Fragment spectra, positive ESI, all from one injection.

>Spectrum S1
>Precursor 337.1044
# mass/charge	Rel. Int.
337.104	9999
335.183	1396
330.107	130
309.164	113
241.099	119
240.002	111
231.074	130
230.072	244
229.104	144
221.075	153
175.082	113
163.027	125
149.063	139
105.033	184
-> Best ion formula, uncertain: C18H18NaO5+. It comes off at 195 s.

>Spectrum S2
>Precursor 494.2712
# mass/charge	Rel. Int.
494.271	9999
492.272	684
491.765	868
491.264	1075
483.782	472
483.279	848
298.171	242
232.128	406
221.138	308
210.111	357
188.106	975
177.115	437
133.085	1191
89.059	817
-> Best ion formula, uncertain: C24H41NNaO8+. This ion alone may not settle the call. It comes off at 195 s.

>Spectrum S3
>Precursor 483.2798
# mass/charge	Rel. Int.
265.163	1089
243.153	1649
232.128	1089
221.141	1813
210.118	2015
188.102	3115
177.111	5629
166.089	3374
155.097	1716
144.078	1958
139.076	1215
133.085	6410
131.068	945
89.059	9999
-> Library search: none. Formula: undetermined. Fragments with one fitting formula: 89.059 C4H9O2+. Commonly read as 89.059 (polyethylene glycol unit), though other structures fit. It comes off at 196 s.

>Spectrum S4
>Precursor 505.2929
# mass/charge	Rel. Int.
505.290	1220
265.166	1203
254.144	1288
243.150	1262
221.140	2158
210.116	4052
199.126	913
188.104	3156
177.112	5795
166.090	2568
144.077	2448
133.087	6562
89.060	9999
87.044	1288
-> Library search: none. Formula: undetermined. Fragments with one fitting formula: 133.087 C6H13O3+, 89.060 C4H9O2+, 87.044 C4H7O2+. Commonly read as 133.087 (polyethylene glycol unit), 89.060 (polyethylene glycol unit), though other structures fit. It comes off at 198 s.

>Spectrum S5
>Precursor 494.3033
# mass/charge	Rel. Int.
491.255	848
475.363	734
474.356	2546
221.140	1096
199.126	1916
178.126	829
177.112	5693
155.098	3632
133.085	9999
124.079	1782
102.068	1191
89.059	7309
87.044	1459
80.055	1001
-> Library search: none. Formula: undetermined. Fragments with one fitting formula: 89.059 C4H9O2+, 87.044 C4H7O2+. Commonly read as 89.059 (polyethylene glycol unit), though other structures fit. It comes off at 198 s.

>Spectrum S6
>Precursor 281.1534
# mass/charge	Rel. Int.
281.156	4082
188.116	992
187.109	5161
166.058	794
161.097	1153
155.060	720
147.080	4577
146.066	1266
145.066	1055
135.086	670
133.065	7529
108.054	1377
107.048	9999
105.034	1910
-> Ion formula C19H21O2+; adduct and structure open. A better scan would help confirm this. Estimated probability 0.92. It comes off at 200 s.
Fragment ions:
- 105.034 C7H5O+
- 107.048 C7H7O+
- 133.065 C9H9O+
- 147.080 C10H11O+
- 281.156 precursor

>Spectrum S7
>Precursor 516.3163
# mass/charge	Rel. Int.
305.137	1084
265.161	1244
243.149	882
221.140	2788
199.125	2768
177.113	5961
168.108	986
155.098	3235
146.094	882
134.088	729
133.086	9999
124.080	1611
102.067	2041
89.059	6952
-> Best ion formula, uncertain: C26H46NO9+. A better scan would help confirm this. Estimated probability 0.86. It comes off at 200 s.
Fragment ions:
- 89.059 C4H9O2+
- 133.086 C6H13O3+
- 221.140 C13H19NO2+•

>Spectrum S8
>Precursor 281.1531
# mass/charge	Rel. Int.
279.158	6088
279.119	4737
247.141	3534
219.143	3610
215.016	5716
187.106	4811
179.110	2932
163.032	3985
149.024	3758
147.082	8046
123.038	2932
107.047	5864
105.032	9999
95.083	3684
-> Ion formula C19H21O2+; adduct and structure open. A better scan would help confirm this. Much of the strong signal is not assigned to this ion. It comes off at 201 s.

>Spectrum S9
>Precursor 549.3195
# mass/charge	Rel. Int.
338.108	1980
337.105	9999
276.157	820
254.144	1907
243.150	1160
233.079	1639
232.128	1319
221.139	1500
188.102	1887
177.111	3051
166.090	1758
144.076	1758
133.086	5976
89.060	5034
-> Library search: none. Formula: undetermined. Fragments with one fitting formula: 144.076 C5H10N3O2+, 133.086 C6H13O3+, 89.060 C4H9O2+. Commonly read as 133.086 (polyethylene glycol unit), 89.060 (polyethylene glycol unit), though other structures fit. It comes off at 202 s.

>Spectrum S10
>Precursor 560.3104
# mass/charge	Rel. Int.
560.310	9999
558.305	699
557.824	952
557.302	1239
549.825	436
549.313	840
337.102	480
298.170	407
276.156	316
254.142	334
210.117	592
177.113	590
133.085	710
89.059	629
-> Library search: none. Formula: undetermined. Fragments with one fitting formula: 89.059 C4H9O2+. Commonly read as 89.059 (polyethylene glycol unit), though other structures fit. It comes off at 202 s.

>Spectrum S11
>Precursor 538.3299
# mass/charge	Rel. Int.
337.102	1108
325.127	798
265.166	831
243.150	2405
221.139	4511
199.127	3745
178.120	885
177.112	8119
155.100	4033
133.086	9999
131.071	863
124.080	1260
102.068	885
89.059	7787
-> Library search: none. Formula: undetermined. Fragments with one fitting formula: 133.086 C6H13O3+, 131.071 C6H11O3+, 89.059 C4H9O2+. Commonly read as 133.086 (polyethylene glycol unit), 89.059 (polyethylene glycol unit), though other structures fit. It comes off at 203 s.

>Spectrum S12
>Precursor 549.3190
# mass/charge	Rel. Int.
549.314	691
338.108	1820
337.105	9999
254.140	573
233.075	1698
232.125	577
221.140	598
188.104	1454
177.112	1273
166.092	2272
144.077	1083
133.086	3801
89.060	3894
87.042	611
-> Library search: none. Formula: undetermined. Fragments with one fitting formula: 133.086 C6H13O3+, 89.060 C4H9O2+. Commonly read as 133.086 (polyethylene glycol unit), 89.060 (polyethylene glycol unit), though other structures fit. It comes off at 203 s.

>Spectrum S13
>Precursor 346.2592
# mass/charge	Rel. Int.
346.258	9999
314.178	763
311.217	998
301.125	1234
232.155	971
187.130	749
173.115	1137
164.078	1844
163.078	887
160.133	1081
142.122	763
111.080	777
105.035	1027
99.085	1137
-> Best ion formula, uncertain: C18H36NO5+. A better scan would help confirm this. It comes off at 204 s.

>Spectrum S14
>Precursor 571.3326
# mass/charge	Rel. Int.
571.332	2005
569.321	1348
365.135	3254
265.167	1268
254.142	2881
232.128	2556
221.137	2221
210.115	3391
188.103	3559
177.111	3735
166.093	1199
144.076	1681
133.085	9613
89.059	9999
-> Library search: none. Formula: undetermined. Fragments with one fitting formula: 144.076 C5H10N3O2+, 89.059 C4H9O2+. Commonly read as 89.059 (polyethylene glycol unit), though other structures fit. It comes off at 205 s.

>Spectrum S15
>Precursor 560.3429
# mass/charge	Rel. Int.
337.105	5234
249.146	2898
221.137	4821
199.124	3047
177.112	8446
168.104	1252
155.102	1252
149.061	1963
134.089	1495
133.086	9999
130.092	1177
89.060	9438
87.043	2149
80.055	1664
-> Best ion formula, uncertain: C28H50NO10+. A better scan would help confirm this. Estimated probability 0.81. It comes off at 206 s.
Fragment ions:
- 89.060 C4H9O2+
- 133.086 C6H13O3+
- 149.061 C9H9O2+
- 177.112 C8H17O4+
- 221.137 C10H21O5+

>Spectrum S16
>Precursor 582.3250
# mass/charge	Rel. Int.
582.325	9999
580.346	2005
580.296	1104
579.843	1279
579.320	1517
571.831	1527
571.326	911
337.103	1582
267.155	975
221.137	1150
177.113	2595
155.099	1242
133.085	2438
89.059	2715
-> Best ion formula, uncertain: C28H49NNaO10+. This ion alone may not settle the call. It comes off at 206 s.

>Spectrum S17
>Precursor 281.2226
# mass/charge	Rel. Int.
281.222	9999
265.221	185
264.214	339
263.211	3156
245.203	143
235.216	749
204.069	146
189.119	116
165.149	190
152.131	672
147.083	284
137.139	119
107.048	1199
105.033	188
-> Ion formula C16H29N2O2+; adduct and structure open. A better scan would help confirm this. Estimated probability 0.95. It comes off at 208 s.
Fragment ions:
- 105.033 C7H5O+
- 235.216 C15H27N2+ loss of CH2O2
- 263.211 C16H27N2O+ loss of H2O
- 281.222 precursor

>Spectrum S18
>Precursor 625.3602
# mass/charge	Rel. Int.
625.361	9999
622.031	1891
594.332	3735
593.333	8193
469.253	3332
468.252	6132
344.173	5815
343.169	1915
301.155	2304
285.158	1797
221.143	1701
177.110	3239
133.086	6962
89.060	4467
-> Likely formula C34H48N4O7 ([M+H]+, ion C34H49N4O7+). A better scan would help confirm this. Estimated probability 0.87. It comes off at 210 s.
Fragment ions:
- 285.158 C14H23NO5+•
- 301.155 C17H21N2O3+
- 343.169 C24H23O2+
- 344.173 C19H24N2O4+•
- 468.252 C31H34NO3+
- 593.333 C33H45N4O6+ loss of CH4O
- 625.361 precursor

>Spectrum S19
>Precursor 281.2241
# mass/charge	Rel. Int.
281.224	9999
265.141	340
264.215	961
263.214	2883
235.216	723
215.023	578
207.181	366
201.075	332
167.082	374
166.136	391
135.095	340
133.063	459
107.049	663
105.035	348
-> Ion formula C16H29N2O2+; adduct and structure open. A better scan would help confirm this. It comes off at 210 s.

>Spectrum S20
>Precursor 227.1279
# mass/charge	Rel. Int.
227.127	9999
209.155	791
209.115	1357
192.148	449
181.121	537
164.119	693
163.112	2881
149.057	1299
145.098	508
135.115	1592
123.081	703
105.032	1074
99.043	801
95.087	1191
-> Ion formula C12H19O4+; adduct and structure open. It comes off at 212 s.

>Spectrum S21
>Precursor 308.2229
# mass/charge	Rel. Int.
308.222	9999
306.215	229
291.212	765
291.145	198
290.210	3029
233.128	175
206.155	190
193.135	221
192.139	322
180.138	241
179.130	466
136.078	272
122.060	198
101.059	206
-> Likely formula C18H29NO3 ([M+H]+, ion C18H30NO3+). Estimated probability 0.80. It comes off at 214 s.
Fragment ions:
- 101.059 C5H9O2+
- 122.060 C7H8NO+
- 179.130 C11H17NO+•
- 180.138 C11H18NO+
- 290.210 C18H28NO2+ loss of H2O
Chance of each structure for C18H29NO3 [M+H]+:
- O=C(O)CC1(CN2CC3(CCCCC3)CC2=O)CCCCC1: 31%
- something else: 69%

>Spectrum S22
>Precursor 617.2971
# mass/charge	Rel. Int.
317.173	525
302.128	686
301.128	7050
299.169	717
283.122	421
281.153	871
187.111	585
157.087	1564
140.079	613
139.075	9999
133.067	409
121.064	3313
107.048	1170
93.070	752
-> Best ion formula, uncertain: C33H45O11+. Estimated probability 0.71. It comes off at 215 s.
Fragment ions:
- 93.070 C7H9+
- 107.048 C7H7O+
- 121.064 C8H9O+
- 139.075 C8H11O2+
- 157.087 C8H13O3+
- 187.111 C13H15O+
- 281.153 C19H21O2+
- 299.169 C12H27O8+
- 301.128 C14H21O7+
- 317.173 C19H25O4+

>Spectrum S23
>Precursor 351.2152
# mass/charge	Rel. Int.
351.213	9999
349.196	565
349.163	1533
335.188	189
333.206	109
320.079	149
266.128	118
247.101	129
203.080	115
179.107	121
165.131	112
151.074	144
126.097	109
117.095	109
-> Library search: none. Formula: undetermined. It comes off at 215 s.

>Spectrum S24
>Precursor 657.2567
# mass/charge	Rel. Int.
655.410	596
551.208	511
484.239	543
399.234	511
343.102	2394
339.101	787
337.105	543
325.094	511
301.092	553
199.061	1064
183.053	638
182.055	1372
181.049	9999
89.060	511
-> Best ion formula, uncertain: C34H41O13+. A better scan would help confirm this. Estimated probability 0.81. It comes off at 215 s.
Fragment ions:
- 89.060 C4H9O2+
- 181.049 C9H9O4+
- 199.061 C9H11O5+
- 301.092 C13H17O8+
- 337.105 C20H17O5+
- 339.101 C23H15O3+
- 343.102 C15H19O9+
- 399.234 C28H31O2+
- 551.208 C27H35O12+

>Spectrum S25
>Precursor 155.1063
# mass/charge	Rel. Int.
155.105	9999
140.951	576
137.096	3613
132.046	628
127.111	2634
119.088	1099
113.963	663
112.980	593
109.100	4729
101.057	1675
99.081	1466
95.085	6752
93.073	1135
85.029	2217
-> Likely formula C9H14O2 ([M+H]+, ion C9H15O2+). A better scan would help confirm this. Estimated probability 0.93. It comes off at 216 s.
Fragment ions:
- 85.029 C4H5O2+ loss of C5H10
- 95.085 C7H11+ loss of C2H4O2
- 99.081 C6H11O+ loss of C3H4O
- 127.111 C8H15O+ loss of CO
- 137.096 C9H13O+ loss of H2O
- 155.105 precursor

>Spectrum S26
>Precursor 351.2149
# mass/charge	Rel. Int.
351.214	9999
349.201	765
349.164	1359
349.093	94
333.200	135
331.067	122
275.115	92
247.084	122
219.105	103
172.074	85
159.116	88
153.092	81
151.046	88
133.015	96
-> Best ion formula, uncertain: C20H31O5+. A better scan would help confirm this. It comes off at 217 s.

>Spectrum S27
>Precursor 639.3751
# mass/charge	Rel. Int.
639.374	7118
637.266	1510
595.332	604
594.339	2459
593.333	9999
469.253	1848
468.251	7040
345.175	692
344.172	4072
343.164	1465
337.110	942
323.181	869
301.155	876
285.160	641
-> Likely formula C35H50N4O7 ([M+H]+, ion C35H51N4O7+). Class: Tetrapyrroles and derivatives. Estimated probability 0.89. It comes off at 219 s.
Fragment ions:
- 285.160 C17H21N2O2+
- 301.155 C17H21N2O3+
- 343.164 C19H23N2O4+
- 344.172 C16H26NO7+
- 468.251 C26H34N3O5+
- 593.333 C33H45N4O6+ loss of C2H6O
- 639.374 precursor

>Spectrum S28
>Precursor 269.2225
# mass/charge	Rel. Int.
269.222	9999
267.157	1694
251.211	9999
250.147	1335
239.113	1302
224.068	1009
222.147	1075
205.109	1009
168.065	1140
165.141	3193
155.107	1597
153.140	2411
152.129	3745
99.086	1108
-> Best ion formula, uncertain: C15H29N2O2+. A better scan would help confirm this. It comes off at 219 s.

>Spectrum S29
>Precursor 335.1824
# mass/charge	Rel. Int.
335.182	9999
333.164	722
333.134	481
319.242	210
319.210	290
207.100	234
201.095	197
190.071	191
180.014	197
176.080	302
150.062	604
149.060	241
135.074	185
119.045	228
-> Best ion formula, uncertain: C17H28NaO5+. This ion alone may not settle the call. It comes off at 220 s.

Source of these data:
Organism: Homo sapiens
MS platform: maXis
Material: feces
Title: Danone fermentation study
Tags: fecal, fermentation, fermented foods
